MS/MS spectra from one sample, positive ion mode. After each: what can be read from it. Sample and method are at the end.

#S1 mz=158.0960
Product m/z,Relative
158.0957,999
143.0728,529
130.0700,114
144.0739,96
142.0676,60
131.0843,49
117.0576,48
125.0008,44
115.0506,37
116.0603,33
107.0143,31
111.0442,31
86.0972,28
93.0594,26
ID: Ion C11H12N+, likely [M+H]+ of C11H11N; structure open. This scan alone may not settle the call. Estimated probability 0.92. Retention 100 s.
Fragment ions: 131.0843 C10H11+; 143.0728 C10H9N+•; 158.0957 precursor

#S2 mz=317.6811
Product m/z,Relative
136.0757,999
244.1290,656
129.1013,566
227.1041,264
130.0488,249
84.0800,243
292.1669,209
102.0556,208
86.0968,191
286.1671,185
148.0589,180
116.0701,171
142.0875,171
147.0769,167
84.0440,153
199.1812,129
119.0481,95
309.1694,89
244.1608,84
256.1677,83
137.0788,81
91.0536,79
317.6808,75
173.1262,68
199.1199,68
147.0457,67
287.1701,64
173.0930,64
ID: By mass alone: 116.0701 C5H10NO2+, 102.0556 C4H8NO2+, 91.0536 C7H7+, 86.0968 C5H12N+, 84.0800 C5H10N+, 84.0440 C4H6NO+. Often a marker: 86.0968 (leucine or isoleucine immonium), 84.0800 (lysine or pipecolate immonium), 84.0440 (glutamate or glutamine fragment); isomers are possible. Retention 86 s.

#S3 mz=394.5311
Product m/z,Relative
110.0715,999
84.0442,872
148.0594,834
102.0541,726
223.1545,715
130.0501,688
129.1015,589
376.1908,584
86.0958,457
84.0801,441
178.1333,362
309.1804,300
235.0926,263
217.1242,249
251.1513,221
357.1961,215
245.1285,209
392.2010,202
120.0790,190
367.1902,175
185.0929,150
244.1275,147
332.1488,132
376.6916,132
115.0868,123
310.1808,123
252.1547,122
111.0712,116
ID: By mass alone: 130.0501 C5H8NO3+, 115.0868 C5H11N2O+, 102.0541 C4H8NO2+, 86.0958 C5H12N+, 84.0801 C5H10N+, 84.0442 C4H6NO+. Often a marker: 86.0958 (leucine or isoleucine immonium), 84.0801 (lysine or pipecolate immonium), 84.0442 (glutamate or glutamine fragment); isomers are possible. Retention 71 s.

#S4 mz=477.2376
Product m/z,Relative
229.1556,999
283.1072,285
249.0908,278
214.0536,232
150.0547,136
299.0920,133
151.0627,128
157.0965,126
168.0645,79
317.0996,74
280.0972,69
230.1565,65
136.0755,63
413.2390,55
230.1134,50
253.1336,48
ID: Ion C20H37N4O7S+, likely [M+H]+ of C20H36N4O7S; structure open. Estimated probability 0.74. Retention 96 s.
Fragment ions: 136.0755 C8H10NO+; 150.0547 C8H8NO2+; 151.0627 C8H9NO2+•; 157.0965 C7H13N2O2+; 168.0645 C8H10NO3+; 214.0536 C9H12NO3S+; 229.1556 C11H21N2O3+; 230.1134 C9H16N3O4+; 283.1072 C8H19N4O5S+; 299.0920 C9H19N2O7S+; 413.2390 C19H33N4O6+

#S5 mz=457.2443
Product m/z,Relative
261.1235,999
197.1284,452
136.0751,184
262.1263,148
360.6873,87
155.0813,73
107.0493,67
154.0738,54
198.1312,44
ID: [M+H]+ of C24H32N4O5; a weak lead is Mabetailiamide, CC(C)C1NC(=O)C2CCCN2C(=O)C(Cc2ccc(O)cc2)NC(=O)C2CCCN2C1=O or something close to it. Likely class: Carboxylic acids and derivatives. Estimated probability 0.60. Retention 93 s.
Structure candidates for C24H32N4O5 [M+H]+, most likely first: Mabetailiamide, CC(C)C1NC(=O)C2CCCN2C(=O)C(Cc2ccc(O)cc2)NC(=O)C2CCCN2C1=O: 0.60; something else: 0.40
Fragment ions: 107.0493 C7H7O+; 136.0751 C8H10NO+; 155.0813 C7H11N2O2+; 197.1284 C10H17N2O2+; 261.1235 C14H17N2O3+

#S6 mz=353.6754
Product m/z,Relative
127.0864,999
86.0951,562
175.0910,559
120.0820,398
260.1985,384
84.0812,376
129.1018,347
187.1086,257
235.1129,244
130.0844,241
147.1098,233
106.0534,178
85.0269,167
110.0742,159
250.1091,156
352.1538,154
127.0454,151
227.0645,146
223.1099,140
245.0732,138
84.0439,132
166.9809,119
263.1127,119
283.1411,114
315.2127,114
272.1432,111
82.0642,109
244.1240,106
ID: By mass alone: 86.0951 C5H12N+, 84.0812 C5H10N+, 84.0439 C4H6NO+. Often a marker: 86.0951 (leucine or isoleucine immonium), 84.0812 (lysine or pipecolate immonium); isomers are possible. Retention 75 s.

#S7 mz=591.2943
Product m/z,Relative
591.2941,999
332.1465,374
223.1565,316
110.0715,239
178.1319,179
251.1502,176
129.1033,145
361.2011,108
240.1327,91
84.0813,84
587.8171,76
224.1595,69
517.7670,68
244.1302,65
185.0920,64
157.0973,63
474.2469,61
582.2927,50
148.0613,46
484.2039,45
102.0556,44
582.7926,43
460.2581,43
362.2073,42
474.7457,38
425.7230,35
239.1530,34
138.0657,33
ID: By mass alone: 129.1033 C6H13N2O+, 102.0556 C4H8NO2+, 84.0813 C5H10N+. Often a marker: 84.0813 (lysine or pipecolate immonium); isomers are possible. Retention 73 s.

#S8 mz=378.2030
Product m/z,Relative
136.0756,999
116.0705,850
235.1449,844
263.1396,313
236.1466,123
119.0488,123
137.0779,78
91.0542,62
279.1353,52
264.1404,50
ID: [M+H]+ of C19H27N3O5; a weak lead is Tyr-Val-Pro, CC(C)C(NC(=O)C(N)Cc1ccc(O)cc1)C(=O)N1CCCC1C(=O)O or something close to it. Estimated probability 0.52. Retention 82 s.
Structure candidates for C19H27N3O5 [M+H]+, most likely first: Val-Tyr-Pro, CC(C)C(N)C(=O)NC(Cc1ccc(O)cc1)C(=O)N1CCCC1C(=O)O: 0.27; Tyr-Val-Pro, CC(C)C(NC(=O)C(N)Cc1ccc(O)cc1)C(=O)N1CCCC1C(=O)O: 0.20; something else: 0.53
Fragment ions: 91.0542 C7H7+; 116.0705 C5H10NO2+; 119.0488 C8H7O+; 136.0756 C8H10NO+; 235.1449 C13H19N2O2+; 263.1396 C14H19N2O3+; 279.1353 C14H19N2O4+

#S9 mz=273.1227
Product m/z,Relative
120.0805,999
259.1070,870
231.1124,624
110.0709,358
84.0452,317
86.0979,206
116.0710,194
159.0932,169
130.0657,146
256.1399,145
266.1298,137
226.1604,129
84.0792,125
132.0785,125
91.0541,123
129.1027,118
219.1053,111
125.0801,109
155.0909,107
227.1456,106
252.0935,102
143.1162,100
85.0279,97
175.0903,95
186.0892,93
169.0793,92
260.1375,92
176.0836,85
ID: Ion formula probably C15H17N2O3+. Estimated probability 0.58. Retention 75 s.
Fragment ions: 84.0452 C4H6NO+; 85.0279 C4H5O2+; 91.0541 C7H7+; 116.0710 C5H10NO2+; 120.0805 C8H10N+; 130.0657 C9H8N+; 231.1124 C13H15N2O2+; 259.1070 C14H15N2O3+

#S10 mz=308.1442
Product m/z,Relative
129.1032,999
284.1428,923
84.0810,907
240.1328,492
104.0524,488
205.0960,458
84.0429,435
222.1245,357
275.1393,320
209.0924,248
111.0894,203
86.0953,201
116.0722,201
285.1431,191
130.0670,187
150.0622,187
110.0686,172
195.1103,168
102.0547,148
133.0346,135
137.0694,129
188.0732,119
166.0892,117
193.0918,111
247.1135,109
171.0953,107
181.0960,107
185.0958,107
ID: By mass alone: 129.1032 C6H13N2O+, 102.0547 C4H8NO2+, 86.0953 C5H12N+, 84.0810 C5H10N+. Often a marker: 86.0953 (leucine or isoleucine immonium), 84.0810 (lysine or pipecolate immonium); isomers are possible. Retention 86 s.

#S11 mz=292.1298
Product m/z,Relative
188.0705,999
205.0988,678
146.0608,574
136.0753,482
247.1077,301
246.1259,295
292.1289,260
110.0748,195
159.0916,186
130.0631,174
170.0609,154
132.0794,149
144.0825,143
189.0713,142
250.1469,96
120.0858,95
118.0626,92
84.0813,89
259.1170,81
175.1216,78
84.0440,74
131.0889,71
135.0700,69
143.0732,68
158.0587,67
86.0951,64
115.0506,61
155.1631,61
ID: [M+H]+ of C14H17N3O4; probably NC(CO)C(=O)NC(Cc1c[nH]c2ccccc12)C(=O)O or a near isomer. Estimated probability 0.71. Retention 74 s.
Structure candidates for C14H17N3O4 [M+H]+, most likely first: NC(CO)C(=O)NC(Cc1c[nH]c2ccccc12)C(=O)O: 0.71; NC(COC(=O)C(N)Cc1c[nH]c2ccccc12)C(=O)O: 0.04; something else: 0.25
Fragment ions: 84.0440 C4H6NO+; 84.0813 C5H10N+; 86.0951 C5H12N+; 115.0506 C4H7N2O2+; 132.0794 C9H10N+; 136.0753 C8H10NO+; 146.0608 C9H8NO+; 158.0587 C10H8NO+; 159.0916 C10H11N2+; 170.0609 C11H8NO+; 175.1216 C11H15N2+; 188.0705 C11H10NO2+; 247.1077 C13H15N2O3+; 292.1289 precursor

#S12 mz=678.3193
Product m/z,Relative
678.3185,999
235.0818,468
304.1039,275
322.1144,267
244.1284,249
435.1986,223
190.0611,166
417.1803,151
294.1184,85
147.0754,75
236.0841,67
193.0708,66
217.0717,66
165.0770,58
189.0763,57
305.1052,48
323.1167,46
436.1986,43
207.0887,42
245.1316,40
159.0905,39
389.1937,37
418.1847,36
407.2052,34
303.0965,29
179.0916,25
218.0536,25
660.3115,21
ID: Ion formula probably C29H44N9O10+. Estimated probability 0.84. Retention 87 s.
Fragment ions: 147.0754 C5H11N2O3+; 159.0905 C10H11N2+; 165.0770 C7H9N4O+; 190.0611 C9H8N3O2+; 660.3115 C29H42N9O9+; 678.3185 precursor

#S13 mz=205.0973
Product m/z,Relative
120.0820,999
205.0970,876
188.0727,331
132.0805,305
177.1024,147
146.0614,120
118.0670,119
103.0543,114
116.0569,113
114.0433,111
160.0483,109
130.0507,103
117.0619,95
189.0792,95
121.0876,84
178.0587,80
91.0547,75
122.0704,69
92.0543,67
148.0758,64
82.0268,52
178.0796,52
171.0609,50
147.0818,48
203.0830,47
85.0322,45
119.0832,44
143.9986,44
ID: Ion formula C11H13N2O2+; adduct and structure open. This scan alone may not settle the call. Retention 80 s.

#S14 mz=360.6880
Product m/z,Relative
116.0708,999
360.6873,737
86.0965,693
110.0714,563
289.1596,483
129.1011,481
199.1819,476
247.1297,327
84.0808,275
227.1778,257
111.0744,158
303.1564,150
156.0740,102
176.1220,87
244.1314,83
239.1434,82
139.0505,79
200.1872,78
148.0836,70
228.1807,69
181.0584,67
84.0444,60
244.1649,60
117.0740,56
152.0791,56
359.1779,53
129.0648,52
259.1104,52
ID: By mass alone: 116.0708 C5H10NO2+, 86.0965 C5H12N+, 84.0808 C5H10N+, 84.0444 C4H6NO+. Often a marker: 86.0965 (leucine or isoleucine immonium), 84.0808 (lysine or pipecolate immonium); isomers are possible. Retention 72 s.

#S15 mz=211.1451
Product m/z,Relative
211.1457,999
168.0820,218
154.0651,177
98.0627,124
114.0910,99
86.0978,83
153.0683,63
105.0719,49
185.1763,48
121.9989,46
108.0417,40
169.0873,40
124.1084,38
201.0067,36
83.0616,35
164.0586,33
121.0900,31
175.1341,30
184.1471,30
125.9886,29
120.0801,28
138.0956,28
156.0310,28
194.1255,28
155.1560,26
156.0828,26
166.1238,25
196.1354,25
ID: Ion formula C11H19N2O2+; adduct and structure open. This scan alone may not settle the call. Retention 99 s.

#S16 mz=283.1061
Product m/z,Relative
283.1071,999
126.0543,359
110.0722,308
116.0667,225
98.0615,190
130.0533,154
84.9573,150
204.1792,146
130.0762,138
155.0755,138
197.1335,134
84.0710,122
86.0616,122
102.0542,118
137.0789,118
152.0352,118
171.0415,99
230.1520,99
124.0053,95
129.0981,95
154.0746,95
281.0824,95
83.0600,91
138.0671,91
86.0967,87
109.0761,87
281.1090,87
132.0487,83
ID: Ion formula probably C14H16N2NaO3+. Another ion of the same compound would help confirm this. Retention 92 s.

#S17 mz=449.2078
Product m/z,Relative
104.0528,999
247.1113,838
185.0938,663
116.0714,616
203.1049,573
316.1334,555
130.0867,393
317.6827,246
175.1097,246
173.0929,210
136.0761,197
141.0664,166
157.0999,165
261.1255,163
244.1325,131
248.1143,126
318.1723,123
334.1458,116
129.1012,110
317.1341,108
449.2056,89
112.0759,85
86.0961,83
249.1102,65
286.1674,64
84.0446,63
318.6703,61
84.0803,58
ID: [M+H]+ of C18H32N4O7S; a weak lead is CSCCC(NC(=O)C(NC(=O)C(N)C(C)O)C(C)O)C(=O)N1CCCC1C(=O)O or something close to it. Likely class: Carboxylic acids and derivatives. Estimated probability 0.51. Retention 92 s.
Structure candidates for C18H32N4O7S [M+H]+, most likely first: CSCCC(NC(=O)C(NC(=O)C(N)C(C)O)C(C)O)C(=O)N1CCCC1C(=O)O: 0.51; something else: 0.49
Fragment ions: 84.0446 C4H6NO+; 84.0803 C5H10N+; 86.0961 C5H12N+; 104.0528 C4H10NS+; 112.0759 C6H10NO+; 116.0714 C5H10NO2+; 129.1012 C6H13N2O+; 130.0867 C6H12NO2+; 136.0761 C8H10NO+; 141.0664 C6H9N2O2+; 157.0999 C12H13+; 173.0929 C7H13N2O3+; 175.1097 C10H13N3+•; 185.0938 C11H11N3+•; 244.1325 C15H18NO2+; 247.1113 C10H19N2O3S+; 249.1102 C14H17O4+; 261.1255 C11H21N2O3S+; 316.1334 C13H22N3O4S+; 318.1723 C15H28NO4S+; 449.2056 precursor

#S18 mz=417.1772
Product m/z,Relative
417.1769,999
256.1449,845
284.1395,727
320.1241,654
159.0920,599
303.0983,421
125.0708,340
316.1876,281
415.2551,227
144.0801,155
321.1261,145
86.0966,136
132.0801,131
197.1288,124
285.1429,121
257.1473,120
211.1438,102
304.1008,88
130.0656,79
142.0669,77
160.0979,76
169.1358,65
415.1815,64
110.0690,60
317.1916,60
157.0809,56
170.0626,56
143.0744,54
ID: [M+H]+ of C20H24N4O6; probably O=C(O)CC(NC(=O)C(Cc1c[nH]c2ccccc12)NC(=O)C1CCCN1)C(=O)O or a near isomer. Estimated probability 0.78. Retention 86 s.
Structure candidates for C20H24N4O6 [M+H]+, most likely first: O=C(O)CC(NC(=O)C(Cc1c[nH]c2ccccc12)NC(=O)C1CCCN1)C(=O)O: 0.78; something else: 0.22
Fragment ions: 86.0966 C5H12N+; 125.0708 C6H9N2O+; 130.0656 C9H8N+; 132.0801 C9H10N+; 144.0801 C10H10N+; 159.0920 C10H11N2+; 197.1288 C10H17N2O2+; 211.1438 C11H19N2O2+; 256.1449 C15H18N3O+; 284.1395 C16H18N3O2+; 303.0983 C15H15N2O5+; 316.1876 C17H24N4O2+•; 320.1241 C15H18N3O5+; 417.1769 precursor

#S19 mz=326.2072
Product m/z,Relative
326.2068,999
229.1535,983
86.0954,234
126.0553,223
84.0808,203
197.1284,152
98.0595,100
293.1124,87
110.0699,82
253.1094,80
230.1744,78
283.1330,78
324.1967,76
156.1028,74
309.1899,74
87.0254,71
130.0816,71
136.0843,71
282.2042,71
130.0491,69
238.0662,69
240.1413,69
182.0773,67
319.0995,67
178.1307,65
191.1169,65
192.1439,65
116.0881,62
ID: Ion formula probably C16H28N3O4+. Estimated probability 0.59. Retention 97 s.
Structure candidates for C16H27N3O4 [M+H]+, most likely first: Pro-Pro-Ile, CCC(C)C(NC(=O)C1CCCN1C(=O)C1CCCN1)C(=O)O: 0.18; Pro-Pro-Leu, CC(C)CC(NC(=O)C1CCCN1C(=O)C1CCCN1)C(=O)O: 0.10; CC(C)C(NC(=O)C1CCN(C(=O)C2CCCN2)CC1)C(=O)O: 0.08; something else: 0.64
Fragment ions: 84.0808 C5H10N+; 86.0954 C5H12N+; 98.0595 C5H8NO+; 110.0699 C5H8N3+; 126.0553 C6H8NO2+; 130.0491 C5H8NO3+; 156.1028 C8H14NO2+; 191.1169 C11H15N2O+; 197.1284 C10H17N2O2+; 229.1535 C11H21N2O3+; 230.1744 C12H24NO3+; 326.2068 precursor

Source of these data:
Study organism: Homo sapiens
Acquired on: maXis
Preparation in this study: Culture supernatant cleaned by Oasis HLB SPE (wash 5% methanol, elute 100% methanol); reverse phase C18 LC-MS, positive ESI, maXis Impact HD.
Setting: anaerobic
Extract: SPE, 100% methanol elution
Strain: Bifidobacterium breve HPH0326
Medium: tryptic soy broth
Method: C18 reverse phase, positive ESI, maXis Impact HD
Material: culture supernatant
Data set: HMP cultures full set
Accession: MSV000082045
